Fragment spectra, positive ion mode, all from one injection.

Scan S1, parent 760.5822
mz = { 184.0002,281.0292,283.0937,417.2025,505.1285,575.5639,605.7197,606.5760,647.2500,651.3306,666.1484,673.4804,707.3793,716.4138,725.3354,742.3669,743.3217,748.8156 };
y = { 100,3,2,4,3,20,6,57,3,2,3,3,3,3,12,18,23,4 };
assignment = ["C3H7NO6P+","","","","","","","","","","","","","","","","",""]
ID: Tentatively the lipid PC 34:1 (C42H82NO8P, [M+H]+). Estimated probability 0.58. RT 8.4 min.

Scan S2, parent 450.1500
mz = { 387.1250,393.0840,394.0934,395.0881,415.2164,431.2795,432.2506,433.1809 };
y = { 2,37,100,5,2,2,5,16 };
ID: Candidate ion formulas, none certain: C23H25NNaO7+, score 0.11. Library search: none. RT 8.5 min.

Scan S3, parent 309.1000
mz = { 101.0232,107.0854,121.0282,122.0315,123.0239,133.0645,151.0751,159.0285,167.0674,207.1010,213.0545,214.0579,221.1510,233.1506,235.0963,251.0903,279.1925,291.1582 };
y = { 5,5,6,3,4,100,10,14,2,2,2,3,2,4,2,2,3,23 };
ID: Candidate ion formulas, none certain: C13H17N4O3S+, score 0.15. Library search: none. RT 8.6 min.

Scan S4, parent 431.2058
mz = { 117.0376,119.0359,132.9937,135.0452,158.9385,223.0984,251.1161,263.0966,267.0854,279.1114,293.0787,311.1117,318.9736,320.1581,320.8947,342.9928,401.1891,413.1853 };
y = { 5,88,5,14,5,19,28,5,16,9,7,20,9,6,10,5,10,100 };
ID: Tentative composition C24H31O7+. This scan alone may not settle the call. Some main peaks are unassigned, so the spectrum may be mixed. RT 8.8 min.

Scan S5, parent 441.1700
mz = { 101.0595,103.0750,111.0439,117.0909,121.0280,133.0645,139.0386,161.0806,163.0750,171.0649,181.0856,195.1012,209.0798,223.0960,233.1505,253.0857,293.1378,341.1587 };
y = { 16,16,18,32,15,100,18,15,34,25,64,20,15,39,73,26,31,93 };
assignment = ["C5H9O2+","C5H11O2+","C6H7O2+","C6H13O2+","C7H5O2+","C9H9O+","C7H7O3+","C7H13O4+","C10H11O2+","C8H11O4+","C10H13O3+","C11H15O3+","C11H13O4+","C12H15O4+","C15H21O2+","","C16H21O5+","C17H25O7+"]
ID: Tentative composition C21H29O10+. This scan alone may not settle the call. Estimated probability 0.58. RT 8.8 min.
Ranked candidates for C21H28O10 [M+H]+: Picrodendrin A, COC(CO)=C1CC2(OC1=O)C1OC1C1(O)C3C(=O)OC(C(OC)C21C)C3(O)C(C)C, p=0.24 | none of these, p=0.76

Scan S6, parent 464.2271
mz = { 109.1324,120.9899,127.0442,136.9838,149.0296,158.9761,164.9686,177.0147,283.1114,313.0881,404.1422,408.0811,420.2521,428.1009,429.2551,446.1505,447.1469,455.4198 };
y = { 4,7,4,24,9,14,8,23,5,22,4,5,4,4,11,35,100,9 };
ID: Tentative composition C24H34NO8+. This scan alone may not settle the call. Some main peaks are unassigned, so the spectrum may be mixed. RT 8.9 min.

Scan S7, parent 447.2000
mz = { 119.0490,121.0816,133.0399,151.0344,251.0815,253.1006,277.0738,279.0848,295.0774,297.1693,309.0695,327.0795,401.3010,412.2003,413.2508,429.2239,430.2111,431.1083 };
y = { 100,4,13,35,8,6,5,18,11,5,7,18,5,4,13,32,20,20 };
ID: Ion formula C24H31O8+; adduct and structure open. This scan alone may not settle the call. Some main peaks are unassigned, so the spectrum may be mixed. RT 8.9 min.

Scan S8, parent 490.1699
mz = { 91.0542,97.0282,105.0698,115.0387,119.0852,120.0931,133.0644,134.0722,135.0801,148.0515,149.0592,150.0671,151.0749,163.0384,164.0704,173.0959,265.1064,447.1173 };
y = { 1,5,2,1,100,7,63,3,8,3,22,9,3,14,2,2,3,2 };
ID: Candidate ion formulas, none certain: C24H28NO10+, score 0.13. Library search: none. RT 8.9 min.

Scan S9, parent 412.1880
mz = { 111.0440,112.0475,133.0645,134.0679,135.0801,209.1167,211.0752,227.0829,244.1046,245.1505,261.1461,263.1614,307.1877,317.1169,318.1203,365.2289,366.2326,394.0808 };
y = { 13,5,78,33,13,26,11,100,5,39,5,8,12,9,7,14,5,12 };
assignment = ["C6H7O2+","","C9H9O+","","C9H11O+","C12H17O3+ from *C(C)(C)c1ccc(OCC(O)CO)cc1","","C12H16ClO2+ from *C(C)(C)c1ccc(OCC(O)CCl)cc1","","C16H21O2+","C16H21O3+","C16H23O3+","C18H27O4+","","","","",""]
ID: Likely CC(C)(c1ccc(OCC(O)CO)cc1)c1ccc(OCC(O)CCl)cc1 (C21H27ClO5, [M+NH4]+). Likely class: Benzene and substituted derivatives. Estimated probability 0.83. RT 8.9 min.
Ranked candidates for C21H27ClO5 [M+NH4]+: CC(C)(c1ccc(OCC(O)CO)cc1)c1ccc(OCC(O)CCl)cc1, p=0.83 | none of these, p=0.17

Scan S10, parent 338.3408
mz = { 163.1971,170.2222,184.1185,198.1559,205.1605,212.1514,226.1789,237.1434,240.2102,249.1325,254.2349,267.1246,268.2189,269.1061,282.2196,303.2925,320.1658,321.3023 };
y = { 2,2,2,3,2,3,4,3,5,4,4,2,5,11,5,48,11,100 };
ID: Ion formula C22H44NO+; adduct and structure open. This scan alone may not settle the call. RT 9.0 min.

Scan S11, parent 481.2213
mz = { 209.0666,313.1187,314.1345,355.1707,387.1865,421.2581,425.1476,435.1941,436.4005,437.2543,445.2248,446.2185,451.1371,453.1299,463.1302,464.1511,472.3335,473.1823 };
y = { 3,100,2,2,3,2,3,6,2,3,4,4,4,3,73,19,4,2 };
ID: Ion formula C28H33O7+; adduct and structure open. This scan alone may not settle the call. Some main peaks are unassigned, so the spectrum may be mixed. RT 9.1 min.

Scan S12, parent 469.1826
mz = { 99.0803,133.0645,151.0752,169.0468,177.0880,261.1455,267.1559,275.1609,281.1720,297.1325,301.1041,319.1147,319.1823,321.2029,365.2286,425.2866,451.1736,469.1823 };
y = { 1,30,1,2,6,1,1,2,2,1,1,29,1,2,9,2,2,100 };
assignment = ["","C9H9O+","","C6H10NaO4+","C9H14NaO2+","","","","","","","","","","","","C24H28NaO7+ (loss of H2O)","C24H30NaO8+ precursor"]
ID: Tentative composition C24H30NaO8+. This scan alone may not settle the call. Estimated probability 0.76. RT 9.1 min.

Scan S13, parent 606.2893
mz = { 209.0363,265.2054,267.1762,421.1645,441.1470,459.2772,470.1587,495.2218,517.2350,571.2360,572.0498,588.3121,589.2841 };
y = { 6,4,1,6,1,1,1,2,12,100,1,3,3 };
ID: Ion formula C31H44NO11+; adduct and structure open. This scan alone may not settle the call. RT 9.2 min.

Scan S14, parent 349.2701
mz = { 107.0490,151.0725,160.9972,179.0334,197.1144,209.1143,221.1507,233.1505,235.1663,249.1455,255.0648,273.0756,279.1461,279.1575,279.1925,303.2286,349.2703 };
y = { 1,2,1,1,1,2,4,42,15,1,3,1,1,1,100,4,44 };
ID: Candidate ion formulas, none certain: C22H37O3+, score 0.59. Under C22H37O3+: assigned ions: 279.1925 C17H27O3+, 235.1663 C15H23O2+, 233.1505 C15H21O2+. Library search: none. RT 9.2 min.

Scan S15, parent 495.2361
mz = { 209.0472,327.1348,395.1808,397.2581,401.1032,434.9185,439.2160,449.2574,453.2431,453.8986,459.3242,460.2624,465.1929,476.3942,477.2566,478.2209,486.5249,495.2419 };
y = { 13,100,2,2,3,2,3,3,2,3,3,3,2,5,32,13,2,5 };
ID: Ion formula C29H35O7+; adduct and structure open. This scan alone may not settle the call. Some main peaks are unassigned, so the spectrum may be mixed. RT 9.3 min.

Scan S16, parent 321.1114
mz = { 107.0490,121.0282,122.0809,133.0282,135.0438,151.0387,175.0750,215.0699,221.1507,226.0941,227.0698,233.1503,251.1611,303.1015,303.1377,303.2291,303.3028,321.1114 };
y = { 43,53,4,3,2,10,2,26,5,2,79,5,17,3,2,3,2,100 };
assignment = ["C7H7O+","C7H5O2+","","","","C8H7O3+","","C13H11O3+","","","C14H11O3+ (loss of C6H6O)","","","","","","","C20H17O4+ precursor"]
ID: C20H17O4+; most likely C20H16O4 as [M+H]+. No structure assigned. Estimated probability 0.89. RT 9.3 min.

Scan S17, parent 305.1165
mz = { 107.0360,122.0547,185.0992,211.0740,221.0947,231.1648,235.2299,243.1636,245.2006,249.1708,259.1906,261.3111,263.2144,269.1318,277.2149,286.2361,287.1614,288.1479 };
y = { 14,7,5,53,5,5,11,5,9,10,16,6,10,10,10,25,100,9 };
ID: Tentative composition C20H17O3+. This scan alone may not settle the call. Some main peaks are unassigned, so the spectrum may be mixed. RT 9.3 min.

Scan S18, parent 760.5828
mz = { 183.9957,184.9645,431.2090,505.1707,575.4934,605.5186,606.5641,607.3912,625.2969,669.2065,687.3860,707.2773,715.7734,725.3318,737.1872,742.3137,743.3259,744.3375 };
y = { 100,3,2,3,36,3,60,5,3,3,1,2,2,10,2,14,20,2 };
assignment = ["","","","","","","C35H77NO4P+","","","","","","","","","","",""]
ID: Tentatively the lipid PC 34:1 (C42H83NO8P, [M]+). Estimated probability 0.58. RT 9.4 min.

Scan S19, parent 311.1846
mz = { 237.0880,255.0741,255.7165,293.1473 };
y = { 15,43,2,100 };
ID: Tentative composition C17H27O5+. This scan alone may not settle the call. Some main peaks are unassigned, so the spectrum may be mixed. RT 9.4 min.

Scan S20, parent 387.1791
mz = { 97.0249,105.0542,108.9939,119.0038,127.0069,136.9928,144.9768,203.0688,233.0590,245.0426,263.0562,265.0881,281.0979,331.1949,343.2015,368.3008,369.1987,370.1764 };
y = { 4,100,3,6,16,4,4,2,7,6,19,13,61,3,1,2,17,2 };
assignment = ["","C4H9O3+","","","","","C4HO6+","","","C13H9O5+","C13H11O6+","","","","","","",""]
ID: Tentative composition C22H27O6+. Estimated probability 0.62. RT 9.5 min.

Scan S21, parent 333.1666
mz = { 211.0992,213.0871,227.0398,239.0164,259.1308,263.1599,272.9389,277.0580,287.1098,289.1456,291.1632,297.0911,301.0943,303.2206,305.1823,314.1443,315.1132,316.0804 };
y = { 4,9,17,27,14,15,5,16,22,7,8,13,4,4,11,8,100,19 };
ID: Tentative composition C17H26NaO5+. This scan alone may not settle the call. Some main peaks are unassigned, so the spectrum may be mixed. RT 9.5 min.

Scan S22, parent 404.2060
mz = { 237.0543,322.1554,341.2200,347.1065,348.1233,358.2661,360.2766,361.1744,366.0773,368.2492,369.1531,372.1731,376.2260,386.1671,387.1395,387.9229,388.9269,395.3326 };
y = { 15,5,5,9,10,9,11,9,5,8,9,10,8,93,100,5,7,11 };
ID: Tentative composition C22H30NO6+. This scan alone may not settle the call. Some main peaks are unassigned, so the spectrum may be mixed. RT 9.5 min.

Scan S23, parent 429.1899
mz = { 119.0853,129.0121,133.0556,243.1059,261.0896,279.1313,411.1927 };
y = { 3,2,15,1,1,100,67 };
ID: Tentative composition C24H29O7+. This scan alone may not settle the call. Some main peaks are unassigned, so the spectrum may be mixed. RT 9.6 min.

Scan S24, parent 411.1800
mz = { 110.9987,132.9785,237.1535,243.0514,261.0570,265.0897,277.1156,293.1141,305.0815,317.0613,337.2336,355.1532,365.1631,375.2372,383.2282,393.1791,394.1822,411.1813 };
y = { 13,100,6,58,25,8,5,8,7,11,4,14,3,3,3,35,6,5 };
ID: Tentative composition C24H27O6+. This scan alone may not settle the call. Some main peaks are unassigned, so the spectrum may be mixed. RT 9.6 min.

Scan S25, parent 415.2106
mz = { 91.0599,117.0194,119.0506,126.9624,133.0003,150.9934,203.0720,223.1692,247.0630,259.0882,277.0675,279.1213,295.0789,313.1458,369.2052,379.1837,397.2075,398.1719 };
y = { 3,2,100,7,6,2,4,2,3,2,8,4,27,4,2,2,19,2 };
assignment = ["","","C8H7O+","","","","C12H11O3+","","","","C14H13O6+","C15H19O5+","","","","","",""]
ID: Tentative composition C24H31O6+. This scan alone may not settle the call. Estimated probability 0.81. RT 9.7 min.

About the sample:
Organism: Homo sapiens
Acquired on: LTQ Orbitrap Velos
Study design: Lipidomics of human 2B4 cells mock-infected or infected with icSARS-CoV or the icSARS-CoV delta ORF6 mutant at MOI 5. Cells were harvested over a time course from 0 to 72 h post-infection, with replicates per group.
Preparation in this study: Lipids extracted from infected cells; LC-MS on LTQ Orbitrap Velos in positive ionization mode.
This injection: strain: 2B4; treatment: mock infection; material: cells; method: lipidomics, positive ionization, LTQ Orbitrap Velos; time: 60 h post-infection; dose: MOI 5
Study: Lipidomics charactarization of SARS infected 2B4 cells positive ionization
Keywords: proteomics
